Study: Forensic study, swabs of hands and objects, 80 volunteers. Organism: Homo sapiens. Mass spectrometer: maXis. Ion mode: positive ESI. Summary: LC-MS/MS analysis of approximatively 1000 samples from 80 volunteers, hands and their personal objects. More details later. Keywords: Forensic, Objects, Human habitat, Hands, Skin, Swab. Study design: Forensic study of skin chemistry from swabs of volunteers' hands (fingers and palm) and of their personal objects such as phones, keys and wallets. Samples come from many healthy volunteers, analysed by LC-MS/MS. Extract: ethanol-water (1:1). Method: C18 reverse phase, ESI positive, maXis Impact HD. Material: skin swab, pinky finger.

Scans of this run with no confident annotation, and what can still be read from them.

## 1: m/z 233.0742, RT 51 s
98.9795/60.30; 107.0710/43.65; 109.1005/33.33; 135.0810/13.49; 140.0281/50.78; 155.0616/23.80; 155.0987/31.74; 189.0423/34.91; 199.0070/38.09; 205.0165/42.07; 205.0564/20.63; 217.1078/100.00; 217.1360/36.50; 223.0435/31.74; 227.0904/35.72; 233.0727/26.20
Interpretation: No formula scored well. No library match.

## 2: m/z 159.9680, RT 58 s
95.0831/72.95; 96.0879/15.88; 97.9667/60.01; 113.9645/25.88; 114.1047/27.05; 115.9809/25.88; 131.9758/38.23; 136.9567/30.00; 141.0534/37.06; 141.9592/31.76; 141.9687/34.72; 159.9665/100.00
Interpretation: Reads as inorganic or metal-containing ion. A better scan would help confirm this.

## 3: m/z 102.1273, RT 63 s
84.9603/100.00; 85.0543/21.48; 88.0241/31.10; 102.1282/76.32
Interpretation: Tentative composition C6H16N+. Some main peaks are unassigned, so the spectrum may be mixed.

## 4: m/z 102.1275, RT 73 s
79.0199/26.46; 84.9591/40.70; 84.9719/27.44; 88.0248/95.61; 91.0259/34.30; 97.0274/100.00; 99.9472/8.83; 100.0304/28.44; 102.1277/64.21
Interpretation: Tentative composition C6H16N+. Some main peaks are unassigned, so the spectrum may be mixed.

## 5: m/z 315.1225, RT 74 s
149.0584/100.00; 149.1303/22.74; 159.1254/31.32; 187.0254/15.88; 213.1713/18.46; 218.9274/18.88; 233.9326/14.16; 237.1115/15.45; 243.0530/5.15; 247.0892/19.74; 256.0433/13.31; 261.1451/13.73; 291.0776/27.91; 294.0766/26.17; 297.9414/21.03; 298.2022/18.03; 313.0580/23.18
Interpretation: Tentative composition C18H19O5+. A better scan would help confirm this. Some main peaks are unassigned, so the spectrum may be mixed.

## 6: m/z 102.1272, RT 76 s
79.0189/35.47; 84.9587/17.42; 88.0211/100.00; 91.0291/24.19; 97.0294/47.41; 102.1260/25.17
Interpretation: Tentative composition C6H16N+. A better scan would help confirm this. Some main peaks are unassigned, so the spectrum may be mixed.

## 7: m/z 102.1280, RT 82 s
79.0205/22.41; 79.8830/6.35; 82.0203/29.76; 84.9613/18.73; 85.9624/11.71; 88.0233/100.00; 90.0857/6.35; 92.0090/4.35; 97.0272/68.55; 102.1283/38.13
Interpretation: Tentative composition C6H16N+. A better scan would help confirm this. Some main peaks are unassigned, so the spectrum may be mixed.

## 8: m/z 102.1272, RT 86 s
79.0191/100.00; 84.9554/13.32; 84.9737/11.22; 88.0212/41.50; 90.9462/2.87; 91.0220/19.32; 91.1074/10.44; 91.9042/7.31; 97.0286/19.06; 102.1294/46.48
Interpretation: Tentative composition C6H16N+. A better scan would help confirm this. Some main peaks are unassigned, so the spectrum may be mixed.

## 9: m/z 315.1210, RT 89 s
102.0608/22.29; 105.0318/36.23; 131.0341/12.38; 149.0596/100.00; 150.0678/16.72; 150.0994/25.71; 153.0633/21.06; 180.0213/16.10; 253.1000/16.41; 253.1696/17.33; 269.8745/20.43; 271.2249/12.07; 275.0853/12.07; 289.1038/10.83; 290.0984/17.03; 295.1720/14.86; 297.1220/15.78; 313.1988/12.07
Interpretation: Likely Diethylene glycol dibenzoate, O=C(OCCOCCOC(=O)c1ccccc1)c1ccccc1 (C18H18O5, [M+H]+). Some main peaks are unassigned, so the spectrum may be mixed.

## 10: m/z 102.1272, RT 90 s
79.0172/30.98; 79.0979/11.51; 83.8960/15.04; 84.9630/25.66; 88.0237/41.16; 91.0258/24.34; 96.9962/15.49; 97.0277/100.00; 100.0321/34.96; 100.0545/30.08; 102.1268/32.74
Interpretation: Tentative composition C6H16N+. A better scan would help confirm this. Some main peaks are unassigned, so the spectrum may be mixed.

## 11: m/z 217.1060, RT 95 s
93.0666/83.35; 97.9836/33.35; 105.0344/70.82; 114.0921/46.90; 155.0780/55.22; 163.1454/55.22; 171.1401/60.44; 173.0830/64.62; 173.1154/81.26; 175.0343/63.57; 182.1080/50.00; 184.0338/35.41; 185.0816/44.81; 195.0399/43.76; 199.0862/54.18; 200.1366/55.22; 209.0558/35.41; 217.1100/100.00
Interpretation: Neutral losses: CO2 to 173.1154. Small ions: 114.0921 C6H12NO+. No formula scored well. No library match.

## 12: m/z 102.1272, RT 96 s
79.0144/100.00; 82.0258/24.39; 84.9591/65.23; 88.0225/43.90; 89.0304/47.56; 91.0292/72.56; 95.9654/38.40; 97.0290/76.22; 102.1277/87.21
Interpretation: Tentative composition C6H16N+. Some main peaks are unassigned, so the spectrum may be mixed.

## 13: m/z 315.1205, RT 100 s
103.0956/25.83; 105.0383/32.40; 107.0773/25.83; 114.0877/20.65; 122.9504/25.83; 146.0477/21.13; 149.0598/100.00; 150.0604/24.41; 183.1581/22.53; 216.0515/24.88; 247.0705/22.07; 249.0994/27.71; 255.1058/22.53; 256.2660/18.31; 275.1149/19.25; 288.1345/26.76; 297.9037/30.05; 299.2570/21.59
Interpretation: Tentative composition C18H19O5+. A better scan would help confirm this. Some main peaks are unassigned, so the spectrum may be mixed.

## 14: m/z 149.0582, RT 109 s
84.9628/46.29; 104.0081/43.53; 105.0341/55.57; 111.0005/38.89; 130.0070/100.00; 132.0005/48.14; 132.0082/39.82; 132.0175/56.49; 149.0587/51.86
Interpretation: Tentative composition C9H9O2+. A better scan would help confirm this. Some main peaks are unassigned, so the spectrum may be mixed.

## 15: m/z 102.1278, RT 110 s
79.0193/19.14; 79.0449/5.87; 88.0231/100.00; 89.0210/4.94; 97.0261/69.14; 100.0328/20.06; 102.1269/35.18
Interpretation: Tentative composition C6H16N+. A better scan would help confirm this. Some main peaks are unassigned, so the spectrum may be mixed.
